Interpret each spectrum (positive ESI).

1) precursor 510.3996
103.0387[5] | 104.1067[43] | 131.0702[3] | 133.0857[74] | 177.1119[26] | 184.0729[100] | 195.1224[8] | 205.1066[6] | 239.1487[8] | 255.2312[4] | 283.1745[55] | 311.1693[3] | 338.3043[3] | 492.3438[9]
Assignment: By mass alone: 104.1067 C5H14NO+, 103.0387 C4H7O3+. Often a marker: 104.1067 (choline); isomers are possible. Retention time: 21.3 min.

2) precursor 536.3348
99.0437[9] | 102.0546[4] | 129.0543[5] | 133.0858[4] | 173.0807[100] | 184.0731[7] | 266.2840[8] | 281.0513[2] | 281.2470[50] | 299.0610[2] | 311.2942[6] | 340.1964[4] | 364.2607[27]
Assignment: A weak lead: PC 18:1, C26H51NO8P, [M]+. Retention time: 21.4 min.
Annotated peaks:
  364.2607 = C18H39NO4P+
  311.2942 = C20H39O2+
  281.2470 = C18H33O2+
  266.2840 = C18H36N+
  184.0731 = C5H15NO4P+
  173.0807 = C8H13O4+
  129.0543 = C6H9O3+
  102.0546 = C4H8NO2+
  99.0437 = C5H7O2+

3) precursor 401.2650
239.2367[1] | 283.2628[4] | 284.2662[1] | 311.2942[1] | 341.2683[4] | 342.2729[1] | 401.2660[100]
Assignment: Ion formula probably C23H38NaO4+. This ion alone may not settle the call. Retention time: 21.5 min.
Annotated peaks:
  401.2660 = C23H38NaO4+ precursor
  341.2683 = C20H37O4+ (loss of C3HNa)
  283.2628 = C18H35O2+
  239.2367 = C16H31O+

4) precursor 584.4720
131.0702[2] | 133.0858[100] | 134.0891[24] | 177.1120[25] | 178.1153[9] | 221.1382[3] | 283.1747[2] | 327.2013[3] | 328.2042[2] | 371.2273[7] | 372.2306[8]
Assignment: Ion formula probably C30H66NO9+. Retention time: 21.7 min.
Ranked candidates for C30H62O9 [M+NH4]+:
  CCCCCCCCCCCCCCOCCOCCOCCOCCOCCOCCOCCOCCO (0.47)
  not listed (0.53)
Annotated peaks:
  371.2273 = C16H35O9+
  177.1120 = C8H17O4+
  133.0858 = C6H13O3+

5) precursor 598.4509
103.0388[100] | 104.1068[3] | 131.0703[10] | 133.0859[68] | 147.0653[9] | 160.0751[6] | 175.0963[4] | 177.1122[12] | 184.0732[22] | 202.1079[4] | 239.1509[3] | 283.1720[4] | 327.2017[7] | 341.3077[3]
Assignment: C30H64NO10+; most likely C30H60O10 as [M+NH4]+. No structure assigned. Retention time: 21.8 min.
Ranked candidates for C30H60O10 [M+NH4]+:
  CCCCCCCCCCCCCCOCCOCCOCCOCCOCCOCCOCCOCC(=O)O (0.13)
  CCCCCCCCCCCCCCOC(=O)COCCOCCOCCOCCOCCOCCOCCO (in silico) (0.06)
  CCCCCCCCCCOCCOCCOCCOCCOCCOCCOCCOCC(=O)OC(C)(C)C (0.05)
  not listed (0.76)
Annotated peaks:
  327.2017 = C14H31O8+
  184.0732 = C9H12O4+•
  177.1122 = C8H17O4+
  160.0751 = C10H10NO+
  147.0653 = C6H11O4+
  133.0859 = C6H13O3+
  131.0703 = C6H11O3+
  103.0388 = C4H7O3+

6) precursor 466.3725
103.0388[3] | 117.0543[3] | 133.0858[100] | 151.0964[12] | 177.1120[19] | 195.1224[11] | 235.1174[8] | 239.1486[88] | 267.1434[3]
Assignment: C24H52NO7+; most likely C24H48O7 as [M+NH4]+. No structure assigned. Retention time: 22.0 min.
Ranked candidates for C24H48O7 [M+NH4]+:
  CCCCCCCCCCCCCC(=O)OCCOCCOCCOCCOCCO (0.10)
  not listed (0.90)
Annotated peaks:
  239.1486 = C10H23O6+
  235.1174 = C10H19O6+
  195.1224 = C8H19O5+
  151.0964 = C6H15O4+

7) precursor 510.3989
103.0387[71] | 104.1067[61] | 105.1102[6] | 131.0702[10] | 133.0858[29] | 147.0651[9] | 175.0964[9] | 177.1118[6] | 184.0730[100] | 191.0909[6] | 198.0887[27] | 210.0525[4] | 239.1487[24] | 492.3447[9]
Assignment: By mass alone: 104.1067 C5H14NO+, 103.0387 C4H7O3+. Often a marker: 104.1067 (choline); isomers are possible. Retention time: 22.4 min.

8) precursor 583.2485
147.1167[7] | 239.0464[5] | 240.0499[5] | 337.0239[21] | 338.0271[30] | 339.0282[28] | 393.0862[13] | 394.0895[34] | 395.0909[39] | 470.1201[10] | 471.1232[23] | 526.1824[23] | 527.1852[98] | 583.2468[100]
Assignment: Neutral losses: C4H8 to 527.1852. By mass alone: 147.1167 C11H15+. Retention time: 23.0 min.

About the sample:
Species: Papio anubis
MS platform: LTQ Orbitrap Velos (Thermo Scientific)
This injection: material: fetal cardiac tissue
Title: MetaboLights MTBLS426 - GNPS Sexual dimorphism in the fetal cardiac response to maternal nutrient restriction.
